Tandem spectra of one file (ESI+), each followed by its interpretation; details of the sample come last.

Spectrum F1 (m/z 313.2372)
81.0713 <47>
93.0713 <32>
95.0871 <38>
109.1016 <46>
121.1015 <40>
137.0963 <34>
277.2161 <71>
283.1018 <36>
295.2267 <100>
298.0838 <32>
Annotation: Likely formula C18H32O4 ([M+H]+, ion C18H33O4+). RT 4.5 min.
Fragment ions: 109.1016 C8H13+; 121.1015 C9H13+ (loss of C9H20O4); 137.0963 C9H13O+ (loss of C9H20O3); 277.2161 C18H29O2+ (loss of 2 H2O); 295.2267 C18H31O3+ (loss of H2O)

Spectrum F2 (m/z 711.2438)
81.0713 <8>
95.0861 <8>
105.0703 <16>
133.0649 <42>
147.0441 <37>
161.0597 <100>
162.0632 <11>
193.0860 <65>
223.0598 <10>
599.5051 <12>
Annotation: Small ions: 105.0703 C8H9+, 95.0861 C7H11+. RT 4.8 min.

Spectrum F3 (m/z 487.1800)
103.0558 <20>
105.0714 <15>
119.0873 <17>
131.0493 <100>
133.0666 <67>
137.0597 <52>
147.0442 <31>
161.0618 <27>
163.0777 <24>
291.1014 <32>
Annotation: Unassigned. RT 4.9 min.

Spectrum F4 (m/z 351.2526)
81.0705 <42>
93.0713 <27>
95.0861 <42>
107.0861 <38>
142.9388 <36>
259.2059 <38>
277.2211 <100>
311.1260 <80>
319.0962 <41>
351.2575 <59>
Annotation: Small ions: 107.0861 C8H11+, 95.0861 C7H11+, 81.0705 C6H9+. RT 5.0 min.

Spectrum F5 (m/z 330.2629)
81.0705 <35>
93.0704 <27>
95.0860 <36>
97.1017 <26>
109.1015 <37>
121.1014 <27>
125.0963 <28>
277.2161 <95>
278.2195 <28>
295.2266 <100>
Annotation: Tentatively CCCCCC1OC1CC1OC1CCCCCCCC(=O)O or a related isomer (C18H32O4, [M+NH4]+). RT 5.1 min.
Fragment ions: 81.0705 C6H9+; 93.0704 C7H9+; 95.0860 C7H11+; 97.1017 C7H13+; 109.1015 C8H13+; 121.1014 C9H13+; 125.0963 C8H13O+; 277.2161 C18H29O2+ (loss of 2 H2O + NH3); 295.2266 C18H31O3+ (loss of H2O + NH3)
Structure candidates for C18H32O4 [M+NH4]+, most likely first: CCCCCC1OC1CC1OC1CCCCCCCC(=O)O 0.41; not listed 0.59

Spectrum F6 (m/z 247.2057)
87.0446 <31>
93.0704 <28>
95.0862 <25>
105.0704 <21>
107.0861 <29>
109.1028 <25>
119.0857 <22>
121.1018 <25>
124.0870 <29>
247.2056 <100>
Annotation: Tentative composition C17H27O+. This ion alone may not settle the call. RT 5.1 min.

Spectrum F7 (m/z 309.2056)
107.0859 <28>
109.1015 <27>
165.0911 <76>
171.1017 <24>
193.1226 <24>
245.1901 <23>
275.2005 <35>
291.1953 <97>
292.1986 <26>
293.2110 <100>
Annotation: Composition C18H29O4+; not identified further. RT 5.1 min.
Fragment ions: 107.0859 C8H11+; 109.1015 C8H13+; 165.0911 C10H13O2+ (loss of C8H16O2); 171.1017 C9H15O3+ (loss of C9H14O); 193.1226 C12H17O2+ (loss of C6H12O2); 245.1901 C17H25O+ (loss of CH2O2 + H2O); 291.1953 C18H27O3+ (loss of H2O)

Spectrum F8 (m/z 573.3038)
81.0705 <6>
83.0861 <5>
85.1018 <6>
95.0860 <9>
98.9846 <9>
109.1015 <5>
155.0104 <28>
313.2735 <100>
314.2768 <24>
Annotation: Probably LPI 16:0, C25H49O12P, as [M+H]+. RT 5.1 min.
Fragment ions: 81.0705 C6H9+; 83.0861 C6H11+; 85.1018 C6H13+; 95.0860 C7H11+; 98.9846 H4O4P+; 109.1015 C8H13+; 155.0104 C3H8O5P+; 313.2735 C19H37O3+

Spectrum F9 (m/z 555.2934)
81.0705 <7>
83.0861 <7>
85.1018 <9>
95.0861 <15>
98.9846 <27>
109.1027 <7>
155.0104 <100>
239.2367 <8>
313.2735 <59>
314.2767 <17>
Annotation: Probably LPI 16:0, C25H49O12P, as [M+H-H2O]+. RT 5.1 min.
Fragment ions: 81.0705 C6H9+; 83.0861 C6H11+; 85.1018 C6H13+; 95.0861 C7H11+; 98.9846 H4O4P+; 155.0104 C3H8O5P+; 239.2367 C16H31O+; 313.2735 C19H37O3+

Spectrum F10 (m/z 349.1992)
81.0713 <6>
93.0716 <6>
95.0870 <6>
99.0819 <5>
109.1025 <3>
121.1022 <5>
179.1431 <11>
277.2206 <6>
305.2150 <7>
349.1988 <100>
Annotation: Tentative composition C18H30NaO5+. This ion alone may not settle the call. RT 5.1 min.

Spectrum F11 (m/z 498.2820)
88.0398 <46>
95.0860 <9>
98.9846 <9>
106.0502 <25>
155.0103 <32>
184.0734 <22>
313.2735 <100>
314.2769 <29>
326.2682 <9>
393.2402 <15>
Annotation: Probably LPS 16:0, C22H44NO9P, as [M+H]+. RT 5.1 min.
Fragment ions: 88.0398 C3H6NO2+; 95.0860 C7H11+; 98.9846 H4O4P+; 106.0502 C3H8NO3+; 155.0103 C3H8O5P+; 184.0734 C5H15NO4P+; 313.2735 C19H37O3+ (loss of C3H8NO6P); 393.2402 C19H38O6P+ (loss of C3H7NO3)

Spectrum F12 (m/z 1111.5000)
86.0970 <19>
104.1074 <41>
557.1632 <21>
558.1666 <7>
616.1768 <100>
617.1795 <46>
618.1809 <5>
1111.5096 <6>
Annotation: Small ions: 104.1074 C5H14NO+, 86.0970 C5H12N+. RT 5.2 min.

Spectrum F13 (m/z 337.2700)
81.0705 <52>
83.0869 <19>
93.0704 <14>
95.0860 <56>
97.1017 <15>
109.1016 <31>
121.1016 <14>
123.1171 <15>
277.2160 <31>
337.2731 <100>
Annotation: Small ions: 123.1171 C9H15+, 121.1016 C9H13+, 109.1016 C8H13+, 97.1017 C7H13+, 95.0860 C7H11+, 93.0704 C7H9+, 81.0705 C6H9+. RT 5.2 min.

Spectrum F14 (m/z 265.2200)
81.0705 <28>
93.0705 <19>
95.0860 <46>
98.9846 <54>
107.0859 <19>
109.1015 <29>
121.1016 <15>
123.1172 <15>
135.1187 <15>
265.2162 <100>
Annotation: Not annotated. RT 5.3 min.

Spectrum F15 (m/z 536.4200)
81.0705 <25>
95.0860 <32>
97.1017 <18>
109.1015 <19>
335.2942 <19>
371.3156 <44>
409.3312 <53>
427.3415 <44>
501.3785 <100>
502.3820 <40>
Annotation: Small ions: 109.1015 C8H13+, 97.1017 C7H13+, 95.0860 C7H11+, 81.0705 C6H9+. RT 5.4 min.

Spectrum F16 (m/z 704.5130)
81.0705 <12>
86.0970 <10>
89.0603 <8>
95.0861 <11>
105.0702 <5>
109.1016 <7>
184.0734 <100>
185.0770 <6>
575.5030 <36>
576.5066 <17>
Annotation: Small ions: 109.1016 C8H13+, 105.0702 C8H9+, 95.0861 C7H11+, 89.0603 C4H9O2+, 86.0970 C5H12N+, 81.0705 C6H9+. RT 5.5 min.

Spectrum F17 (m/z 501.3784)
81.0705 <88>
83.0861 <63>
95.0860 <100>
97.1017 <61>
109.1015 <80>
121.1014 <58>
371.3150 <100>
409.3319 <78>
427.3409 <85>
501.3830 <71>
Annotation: Small ions: 121.1014 C9H13+, 109.1015 C8H13+, 97.1017 C7H13+, 95.0860 C7H11+, 83.0861 C6H11+, 81.0705 C6H9+. RT 5.5 min.

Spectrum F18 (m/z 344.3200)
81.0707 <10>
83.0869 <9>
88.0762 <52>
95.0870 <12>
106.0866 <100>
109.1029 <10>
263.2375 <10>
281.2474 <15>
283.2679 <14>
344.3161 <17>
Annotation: Small ions: 106.0866 C4H12NO2+, 88.0762 C4H10NO+, 81.0707 C6H9+. RT 5.6 min.

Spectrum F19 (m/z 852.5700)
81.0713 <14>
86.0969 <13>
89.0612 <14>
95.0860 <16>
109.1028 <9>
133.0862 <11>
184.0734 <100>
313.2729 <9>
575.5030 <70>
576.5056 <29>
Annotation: Small ions: 95.0860 C7H11+, 86.0969 C5H12N+. RT 5.6 min.

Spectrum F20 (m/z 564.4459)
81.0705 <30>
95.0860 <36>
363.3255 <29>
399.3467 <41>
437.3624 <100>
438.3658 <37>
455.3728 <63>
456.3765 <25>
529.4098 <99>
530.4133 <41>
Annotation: Tentatively bis(2,3-dihydroxypropyl) tetracosanedioate, O=C(CCCCCCCCCCCCCCCCCCCCCCC(=O)OCC(O)CO)OCC(O)CO or a related isomer (C30H58O8, [M+NH4]+). Class: Glycerolipids. RT 5.7 min.
Fragment ions: 81.0705 C6H9+; 95.0860 C7H11+; 399.3467 C24H47O4+ (loss of C6H15NO4); 437.3624 C27H49O4+ (loss of C3H13NO4); 455.3728 C27H51O5+ (loss of C3H11NO3); 529.4098 C30H57O7+ (loss of H2O + NH3)
Structure candidates for C30H58O8 [M+NH4]+, most likely first: bis(2,3-dihydroxypropyl) tetracosanedioate, O=C(CCCCCCCCCCCCCCCCCCCCCCC(=O)OCC(O)CO)OCC(O)CO 0.35; O=C(CCCCCCCCCCCCCCCCCCCCCCC(=O)OC(CO)CO)OC(CO)CO (in silico) 0.03; not listed 0.62

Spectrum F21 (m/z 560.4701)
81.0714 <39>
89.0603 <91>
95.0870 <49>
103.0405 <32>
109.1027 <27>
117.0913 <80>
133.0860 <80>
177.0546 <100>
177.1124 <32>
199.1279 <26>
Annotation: Small ions: 89.0603 C4H9O2+. RT 5.7 min.

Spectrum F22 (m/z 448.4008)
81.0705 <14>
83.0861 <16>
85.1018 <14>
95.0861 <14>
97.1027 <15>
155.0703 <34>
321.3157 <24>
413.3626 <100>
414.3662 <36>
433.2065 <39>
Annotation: A weak lead: MG 22:0;O, C25H50O5, [M+NH4]+. RT 5.7 min.
Fragment ions: 81.0705 C6H9+; 83.0861 C6H11+; 85.1018 C6H13+; 95.0861 C7H11+; 155.0703 C8H11O3+; 321.3157 C22H41O+ (loss of C3H13NO4); 413.3626 C25H49O4+ (loss of H2O + NH3)

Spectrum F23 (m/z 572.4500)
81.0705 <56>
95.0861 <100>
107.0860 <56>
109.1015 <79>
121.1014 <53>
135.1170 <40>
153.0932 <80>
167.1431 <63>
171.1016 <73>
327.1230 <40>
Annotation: Small ions: 135.1170 C10H15+, 121.1014 C9H13+, 109.1015 C8H13+, 107.0860 C8H11+, 95.0861 C7H11+, 81.0705 C6H9+. RT 5.8 min.

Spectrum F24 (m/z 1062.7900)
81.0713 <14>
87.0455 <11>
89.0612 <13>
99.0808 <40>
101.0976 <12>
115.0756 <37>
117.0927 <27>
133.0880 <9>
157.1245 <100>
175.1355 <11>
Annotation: Unknown. RT 5.9 min.

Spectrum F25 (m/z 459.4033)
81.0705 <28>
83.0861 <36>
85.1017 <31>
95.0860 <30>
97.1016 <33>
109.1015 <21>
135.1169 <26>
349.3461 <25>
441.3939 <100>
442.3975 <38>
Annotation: A weak lead: MG 24:0;O, C27H54O5, [M+H]+. RT 6.0 min.
Fragment ions: 81.0705 C6H9+; 83.0861 C6H11+; 85.1017 C6H13+; 95.0860 C7H11+; 97.1016 C7H13+; 109.1015 C8H13+; 135.1169 C10H15+; 349.3461 C24H45O+ (loss of C3H10O4); 441.3939 C27H53O4+ (loss of H2O)

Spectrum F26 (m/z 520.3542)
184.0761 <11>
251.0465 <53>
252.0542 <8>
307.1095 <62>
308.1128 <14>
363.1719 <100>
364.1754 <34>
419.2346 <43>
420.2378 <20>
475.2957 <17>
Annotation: [M+NH4]+ of C30H47O4P; best candidate, uncertain: bis(2,4-ditert-butylphenyl) ethyl phosphate, CCOP(=O)(Oc1ccc(C(C)(C)C)cc1C(C)(C)C)Oc1ccc(C(C)(C)C)cc1C(C)(C)C. RT 6.0 min.
Fragment ions: 184.0761 C12H10NO+; 251.0465 C12H12O4P+; 307.1095 C16H20O4P+; 363.1719 C20H28O4P+ (loss of C10H23N); 419.2346 C24H36O4P+ (loss of C6H15N)
Structure candidates for C30H47O4P [M+NH4]+, most likely first: bis(2,4-ditert-butylphenyl) ethyl phosphate, CCOP(=O)(Oc1ccc(C(C)(C)C)cc1C(C)(C)C)Oc1ccc(C(C)(C)C)cc1C(C)(C)C 0.67; not listed 0.33

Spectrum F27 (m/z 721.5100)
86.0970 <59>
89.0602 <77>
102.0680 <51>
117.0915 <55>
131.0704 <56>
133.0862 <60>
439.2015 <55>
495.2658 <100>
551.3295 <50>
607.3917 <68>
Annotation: Small ions: 117.0915 C6H13O2+, 89.0602 C4H9O2+, 86.0970 C5H12N+. RT 6.0 min.

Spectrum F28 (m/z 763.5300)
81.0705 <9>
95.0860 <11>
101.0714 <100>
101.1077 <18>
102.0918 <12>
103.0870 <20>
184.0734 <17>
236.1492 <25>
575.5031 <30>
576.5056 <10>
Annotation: Small ions: 103.0870 C4H11N2O+, 101.1077 C5H13N2+, 101.0714 C4H9N2O+, 95.0860 C7H11+, 81.0705 C6H9+. RT 6.1 min.

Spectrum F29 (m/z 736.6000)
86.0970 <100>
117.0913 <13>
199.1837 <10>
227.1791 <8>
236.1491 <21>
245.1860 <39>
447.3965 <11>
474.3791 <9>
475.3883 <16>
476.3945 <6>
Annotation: Small ions: 86.0970 C5H12N+. RT 6.2 min.

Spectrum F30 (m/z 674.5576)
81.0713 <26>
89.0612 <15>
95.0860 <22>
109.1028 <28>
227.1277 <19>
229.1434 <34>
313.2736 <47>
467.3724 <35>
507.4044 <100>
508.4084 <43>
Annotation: Small ions: 95.0860 C7H11+. RT 6.2 min.

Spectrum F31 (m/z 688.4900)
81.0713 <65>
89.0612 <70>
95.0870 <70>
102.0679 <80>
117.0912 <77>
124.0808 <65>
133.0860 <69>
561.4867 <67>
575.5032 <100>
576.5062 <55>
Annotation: No confident match or formula. RT 6.3 min.

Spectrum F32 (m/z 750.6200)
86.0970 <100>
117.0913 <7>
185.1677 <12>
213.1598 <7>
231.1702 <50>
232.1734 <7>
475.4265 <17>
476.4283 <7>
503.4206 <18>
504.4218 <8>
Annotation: Small ions: 86.0970 C5H12N+. RT 6.4 min.

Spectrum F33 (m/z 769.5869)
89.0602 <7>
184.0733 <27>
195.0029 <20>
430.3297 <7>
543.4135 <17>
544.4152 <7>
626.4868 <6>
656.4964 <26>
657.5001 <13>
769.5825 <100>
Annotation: Small ions: 89.0602 C4H9O2+. RT 6.5 min.

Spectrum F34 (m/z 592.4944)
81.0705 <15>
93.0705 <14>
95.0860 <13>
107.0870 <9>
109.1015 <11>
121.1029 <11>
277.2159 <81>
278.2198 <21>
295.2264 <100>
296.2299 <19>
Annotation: Small ions: 109.1015 C8H13+, 95.0860 C7H11+, 93.0705 C7H9+, 81.0705 C6H9+. RT 6.5 min.

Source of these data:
Organism or sample type: Zea mays
MS platform: Q-Exactive
Health: healthy
Method: Q-Exactive LC-MS/MS
Study: 3D-Maize I
